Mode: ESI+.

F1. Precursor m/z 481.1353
- [85.0304,15]
- [117.0344,15] [C8H5O+]
- [149.0625,15]
- [151.0398,92] [C8H7O3+]
- [153.0095,14]
- [165.0165,21] [C8H5O4+]
- [193.0530,48]
- [195.0281,54] [C9H7O5+]
- [211.0593,24] [C10H11O5+]
- [219.0262,46] [C11H7O5+]
- [249.0443,31] [C5H13O11+]
- [253.0829,15] [C16H13O3+]
- [261.0398,25] [C13H9O6+]
- [295.0802,14] [C14H15O7+]
- [297.0601,42] [C13H13O8+]
- [311.0568,22] [C10H15O11+]
- [343.0791,33] [C18H15O7+]
- [361.0921,46] [C18H17O8+]
- [445.1227,26]
- [446.1194,19]
- [463.1219,100] [C22H23O11+]
- [481.1387,27]
Result: Tentative composition C22H25O12+. This ion alone may not settle the call. Elutes at 2.1 min.

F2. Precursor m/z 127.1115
- [85.0689,5]
- [99.0774,2]
- [108.9245,3]
- [109.1011,45] [C8H13+]
- [111.1175,4]
- [127.1116,100] [precursor]
Result: Likely formula C8H14O ([M+H]+, ion C8H15O+). Elutes at 2.0 min.

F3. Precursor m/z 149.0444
- [75.0291,6]
- [93.0377,6]
- [115.0066,4]
- [133.0132,27] [C5H9S2+]
- [134.9972,5]
- [149.0436,100] [precursor]
Result: Likely formula C6H12S2 ([M+H]+, ion C6H13S2+). A better scan would help confirm this. Elutes at 2.4 min.
Candidates for C6H12S2 [M+H]+, with the chance of each: Allyl propyl disulfide, C=CCSSCCC (0.25); CC1=S(C)CCCS1 (0.03); 3,3-dimethyldithiane, CC1(C)CCCSS1 (0.03); not listed (0.69)

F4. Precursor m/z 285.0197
- [108.0453,16] [C6H6NO+]
- [113.0965,5]
- [130.0165,4] [C4H5ClN3+]
- [156.0119,100] [C6H6NO2S+]
- [156.9772,4]
- [157.0157,9]
- [202.0097,4] [C8H9ClNOS+]
- [233.0703,4]
- [245.0444,6]
- [262.0443,4]
- [263.0608,4]
- [285.0196,99] [precursor]
Result: [M+H]+ of C10H9ClN4O2S; best candidate, uncertain: Sulfachloropyridazine, Nc1ccc(S(=O)(=O)Nc2ccc(Cl)nn2)cc1. Likely class: Benzene and substituted derivatives. Elutes at 2.2 min.
Candidates for C10H9ClN4O2S [M+H]+, with the chance of each: Sulfachloropyridazine, Nc1ccc(S(=O)(=O)Nc2ccc(Cl)nn2)cc1 (0.56); Sulfaclozine, Nc1ccc(S(=O)(=O)Nc2cncc(Cl)n2)cc1 (0.36); not listed (0.08)

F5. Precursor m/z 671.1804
- [85.0282,4] [C4H5O2+]
- [332.0533,13]
- [347.0752,100] [C17H15O8+]
- [348.0771,19]
- [349.0803,4]
- [509.1306,4]
Result: Likely formula C29H34O18 ([M+H]+, ion C29H35O18+). Likely class: Flavonoids. Elutes at 2.3 min.
Candidates for C29H34O18 [M+H]+, with the chance of each: COc1cc(-c2oc3cc(O)c(OC)c(O)c3c(=O)c2OC2OC(COC3OC(CO)C(O)C(O)C3O)C(O)C(O)C2O)ccc1O (0.08); Limocitrin 3-O-sophoroside, COc1cc(-c2oc3c(OC)c(O)cc(O)c3c(=O)c2OC2OC(CO)C(O)C(O)C2OC2OC(CO)C(O)C(O)C2O)ccc1O (0.03); COc1cc(-c2oc3c(OC)c(O)cc(O)c3c(=O)c2OC2OC(COC3OC(CO)C(O)C(O)C3O)C(O)C(O)C2O)ccc1O (in silico) (0.03); not listed (0.86)

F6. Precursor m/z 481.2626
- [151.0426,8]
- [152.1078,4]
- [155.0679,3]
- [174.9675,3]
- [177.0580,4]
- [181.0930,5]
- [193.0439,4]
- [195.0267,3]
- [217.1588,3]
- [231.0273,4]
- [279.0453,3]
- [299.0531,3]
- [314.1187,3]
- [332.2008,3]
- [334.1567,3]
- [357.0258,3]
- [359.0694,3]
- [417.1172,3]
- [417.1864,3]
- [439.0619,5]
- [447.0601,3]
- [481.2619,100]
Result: Ion formula C20H42NaO11+; adduct and structure open. This ion alone may not settle the call. Elutes at 2.1 min.

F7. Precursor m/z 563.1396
- [117.0327,9] [C8H5O+]
- [145.0263,30] [C9H5O2+]
- [149.0619,6]
- [177.0291,8]
- [177.0529,100] [C10H9O3+]
- [178.0562,18]
- [233.1196,4]
- [325.0757,5] [C11H17O11+]
- [460.1090,4]
Result: Tentative composition C26H27O14+. Elutes at 2.4 min.
Candidates for C26H26O14 [M+H]+, with the chance of each: COc1cc(C=CC(=O)OC(C(=O)O)C(O)C(OC(=O)C=Cc2ccc(O)c(OC)c2)C(O)C(=O)O)ccc1O (0.26); COc1cc(C=CC(=O)OC(C(=O)O)C(O)C(O)C(OC(=O)C=Cc2ccc(O)c(OC)c2)C(=O)O)ccc1O (in silico) (0.09); not listed (0.65)

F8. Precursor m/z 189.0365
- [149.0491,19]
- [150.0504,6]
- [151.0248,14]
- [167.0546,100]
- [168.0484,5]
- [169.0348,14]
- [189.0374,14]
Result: Reads as siloxane background ion. Elutes at 2.4 min.

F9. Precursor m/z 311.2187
- [147.0463,8]
- [166.0771,5]
- [167.0823,16]
- [167.1054,100] [C10H15O2+]
- [168.1104,15]
- [169.1150,5]
- [217.0550,8]
- [284.0453,6]
Result: Tentative composition C16H32NaO4+. Elutes at 2.2 min.

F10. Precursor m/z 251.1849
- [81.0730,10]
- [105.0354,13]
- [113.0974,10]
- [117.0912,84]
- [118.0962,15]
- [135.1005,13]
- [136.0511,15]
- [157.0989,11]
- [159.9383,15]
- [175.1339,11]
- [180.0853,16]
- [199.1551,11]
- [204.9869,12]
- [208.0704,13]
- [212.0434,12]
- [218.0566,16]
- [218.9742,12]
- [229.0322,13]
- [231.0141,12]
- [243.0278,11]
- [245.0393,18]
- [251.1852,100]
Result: Tentative composition C12H27O5+. A better scan would help confirm this. Elutes at 2.4 min.

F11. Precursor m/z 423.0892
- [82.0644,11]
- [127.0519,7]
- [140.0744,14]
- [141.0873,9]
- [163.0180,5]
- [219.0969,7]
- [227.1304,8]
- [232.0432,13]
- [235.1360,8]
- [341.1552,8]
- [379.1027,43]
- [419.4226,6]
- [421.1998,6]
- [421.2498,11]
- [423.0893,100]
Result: Tentative composition C17H20NaO11+. A better scan would help confirm this. Elutes at 2.5 min.

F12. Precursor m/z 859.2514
- [85.0299,7]
- [127.0425,5]
- [145.0464,7]
- [153.0186,18] [C7H5O4+]
- [159.0364,8]
- [177.0546,20] [C10H9O3+]
- [179.0352,6]
- [195.0287,17] [C9H7O5+]
- [219.0254,9]
- [231.0461,5]
- [245.0392,5]
- [261.0428,5] [C6H13O11+]
- [303.0863,100] [C16H15O6+]
- [304.0925,18]
- [327.0836,7] [C18H15O6+]
- [345.0995,22] [C11H21O12+]
- [369.0906,9]
- [431.1339,14]
- [465.1296,8]
- [533.1080,9] [C21H25O16+]
- [551.1367,13] [C25H27O14+]
- [679.1868,5] [C31H35O17+]
Result: Likely formula C37H46O23 ([M+H]+, ion C37H47O23+). Likely class: Flavonoids. Elutes at 2.5 min.

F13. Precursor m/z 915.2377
- [109.0277,4] [C6H5O2+]
- [127.0390,25] [C6H7O3+]
- [145.0491,10] [C6H9O4+]
- [187.0606,6] [C8H11O5+]
- [247.9324,5]
- [271.0793,15] [C12H15O7+]
- [303.0478,100] [C15H11O7+]
- [304.0531,15]
- [307.1026,7] [C12H19O9+]
- [433.1330,11] [C18H25O12+]
- [451.1502,4]
- [753.1863,11] [C33H37O20+]
- [754.1975,4]
Result: Likely formula C39H46O25 ([M+H]+, ion C39H47O25+). Elutes at 2.6 min.

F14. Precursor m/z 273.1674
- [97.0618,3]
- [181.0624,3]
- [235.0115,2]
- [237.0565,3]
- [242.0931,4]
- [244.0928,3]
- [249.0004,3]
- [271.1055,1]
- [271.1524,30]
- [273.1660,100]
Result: Tentative composition C12H26NaO5+. This ion alone may not settle the call. Elutes at 2.3 min.

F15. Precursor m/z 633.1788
- [85.0303,4]
- [153.0190,8] [C7H5O4+]
- [177.0574,4]
- [301.0712,6] [C16H13O6+]
- [303.0807,17]
- [304.1109,3]
- [325.0746,3]
- [331.0901,8] [C19H16NaO4+]
- [377.0523,8]
- [395.0706,4] [C19H16NaO8+]
- [397.0570,3]
- [419.0612,5] [C19H15O11+]
- [433.1303,4]
- [476.1149,15]
- [477.1234,4]
- [483.1127,3]
- [503.0960,3]
- [630.1738,9]
- [630.6794,6]
- [631.1642,9]
- [631.2592,3]
- [633.1832,100] [precursor]
Result: [M+Na]+ of C28H34O15; probably Hesperidin, COc1ccc(C2CC(=O)c3c(O)cc(OC4OC(COC5OC(C)C(O)C(O)C5O)C(O)C(O)C4O)cc3O2)cc1O or a near isomer. A better scan would help confirm this. Elutes at 2.6 min.
Candidates for C28H34O15 [M+Na]+, with the chance of each: Hesperidin, COc1ccc(C2CC(=O)c3c(O)cc(OC4OC(COC5OC(C)C(O)C(O)C5O)C(O)C(O)C4O)cc3O2)cc1O (0.40); Neohesperidin, COc1ccc(C2CC(=O)c3c(O)cc(OC4OC(CO)C(O)C(O)C4OC4OC(C)C(O)C(O)C4O)cc3O2)cc1O (0.10); COc1cc(C2CC(=O)c3c(O)cc(OC4OC(CO)C(O)C(O)C4OC4OC(C)C(O)C(O)C4O)cc3O2)ccc1O (0.08); COc1ccc(C=CC(=O)c2c(O)cc(OC3OC(CO)C(O)C(O)C3OC3OC(C)C(O)C(O)C3O)cc2O)cc1O (0.06); COc1ccc(C2CC(=O)c3c(O)cc(OC4OC(CO)C(OC5OC(C)C(O)C(O)C5O)C(O)C4O)cc3O2)cc1O (0.04); not listed (0.32)

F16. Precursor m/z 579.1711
- [271.0594,100] [C15H11O5+]
- [272.0627,17]
- [273.0680,5]
- [433.1139,32] [C21H21O10+]
- [579.1738,17] [precursor]
Result: [M+H]+ of C27H30O14; a weak lead is Isorhoifolin, CC1OC(OCC2OC(Oc3cc(O)c4c(=O)cc(-c5ccc(O)cc5)oc4c3)C(O)C(O)C2O)C(O)C(O)C1O or something close to it. Elutes at 2.5 min.
Candidates for C27H30O14 [M+H]+, with the chance of each: Isorhoifolin, CC1OC(OCC2OC(Oc3cc(O)c4c(=O)cc(-c5ccc(O)cc5)oc4c3)C(O)C(O)C2O)C(O)C(O)C1O (0.67); not listed (0.33)

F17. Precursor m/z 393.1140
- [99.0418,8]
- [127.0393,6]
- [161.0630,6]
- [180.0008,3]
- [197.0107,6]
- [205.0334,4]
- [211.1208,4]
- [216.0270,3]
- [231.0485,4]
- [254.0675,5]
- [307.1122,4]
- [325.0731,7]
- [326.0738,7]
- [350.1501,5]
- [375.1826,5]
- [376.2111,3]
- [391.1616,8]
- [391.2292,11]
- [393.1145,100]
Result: Ion formula C17H22NaO9+; adduct and structure open. This ion alone may not settle the call. Elutes at 2.6 min.

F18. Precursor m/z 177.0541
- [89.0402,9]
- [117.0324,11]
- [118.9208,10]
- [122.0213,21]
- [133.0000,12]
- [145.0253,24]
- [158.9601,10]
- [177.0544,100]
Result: Likely formula C10H8O3 ([M+H]+, ion C10H9O3+). Elutes at 1.9 min.

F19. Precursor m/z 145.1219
- [100.9417,7]
- [109.0826,9]
- [109.1008,34] [C8H13+]
- [126.1003,8]
- [127.0790,5]
- [127.1106,100] [C8H15O+]
- [145.1227,19] [precursor]
Result: Likely formula C8H16O2 ([M+H]+, ion C8H17O2+). Elutes at 1.9 min.
Candidates for C8H16O2 [M+H]+, with the chance of each: Tetrahydro-2,5-dimethyl-2H-pyranmethanol, CC1CCC(C)(CO)OC1 (0.13); not listed (0.87)

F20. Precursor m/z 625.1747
- [151.0465,15]
- [161.0592,15] [C10H9O2+]
- [271.0621,21]
- [303.0499,100] [C15H11O7+]
- [304.0586,31]
- [319.0817,26] [C16H15O7+]
- [355.0778,39] [C19H15O7+]
- [367.0809,56] [C20H15O7+]
- [377.0911,16] [C11H21O14+]
- [389.1048,20] [C16H21O11+]
- [409.0852,20]
- [421.0908,25]
- [428.1164,16]
- [439.1018,20]
- [451.0966,25]
- [463.1293,16]
- [487.1151,18]
- [571.1514,29]
- [607.1660,23] [C28H31O15+]
- [622.0314,64]
- [623.6381,17]
- [625.1757,49] [precursor]
Result: Tentative composition C28H33O16+. Elutes at 1.9 min.
Candidates for C28H32O16 [M+H]+, with the chance of each: COc1ccc(-c2cc(=O)c3c(O)c(C4OC(CO)C(O)C(O)C4O)c(O)c(C4OC(CO)C(O)C(O)C4O)c3o2)cc1O (0.08); COc1cc(-c2cc(=O)c3c(O)c(C4OC(CO)C(O)C(O)C4O)c(O)c(C4OC(CO)C(O)C(O)C4O)c3o2)ccc1O (0.05); O=c1c(OC2CC(CO)C(OC3OC(CO)C(O)C(O)C3O)C(O)C2O)c(-c2ccc(O)c(O)c2)oc2cc(O)cc(O)c12 (0.04); not listed (0.83)

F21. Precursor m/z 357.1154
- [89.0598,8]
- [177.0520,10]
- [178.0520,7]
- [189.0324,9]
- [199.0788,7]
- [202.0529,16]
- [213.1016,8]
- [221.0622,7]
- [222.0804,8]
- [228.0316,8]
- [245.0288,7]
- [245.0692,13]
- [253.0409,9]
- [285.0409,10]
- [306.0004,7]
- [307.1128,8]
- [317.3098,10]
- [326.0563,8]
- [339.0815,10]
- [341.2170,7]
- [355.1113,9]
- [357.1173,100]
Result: Ion formula C14H22NaO9+; adduct and structure open. This ion alone may not settle the call. Elutes at 2.0 min.

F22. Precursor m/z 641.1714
- [109.0296,5]
- [140.0476,7]
- [149.1005,7]
- [152.0699,6]
- [207.0671,8]
- [219.0271,5] [C11H7O5+]
- [225.1110,5] [C12H17O4+]
- [237.0115,7]
- [246.0610,5]
- [273.0238,5] [C10H9O9+]
- [285.0419,5] [C8H13O11+]
- [285.1589,5]
- [289.0829,8] [C19H13O3+]
- [302.0406,11]
- [317.0639,100] [C16H13O7+]
- [318.0645,11]
- [325.1935,8]
- [329.0799,7] [C21H13O4+]
- [333.0619,7]
- [349.0830,5] [C24H13O3+]
- [479.0986,5]
- [589.1155,7] [C27H25O15+]
Result: [M+H]+ of C28H32O17; a weak lead is Isorhamnetin 3-sophoroside, COc1cc(-c2oc3cc(O)cc(O)c3c(=O)c2OC2OC(CO)C(O)C(O)C2OC2OC(CO)C(O)C(O)C2O)ccc1O or something close to it. Elutes at 2.3 min.
Candidates for C28H32O17 [M+H]+, with the chance of each: Isorhamnetin 3-gentiobioside, COc1cc(-c2oc3cc(O)cc(O)c3c(=O)c2OC2OC(COC3OC(CO)C(O)C(O)C3O)C(O)C(O)C2O)ccc1O (0.07); Isorhamnetin 3-sophoroside, COc1cc(-c2oc3cc(O)cc(O)c3c(=O)c2OC2OC(CO)C(O)C(O)C2OC2OC(CO)C(O)C(O)C2O)ccc1O (0.04); not listed (0.89)

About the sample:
Species: Citrus sinensis
Acquired on: maXis 4G
Extract: ethanol (100%)
Material: leaf
Title: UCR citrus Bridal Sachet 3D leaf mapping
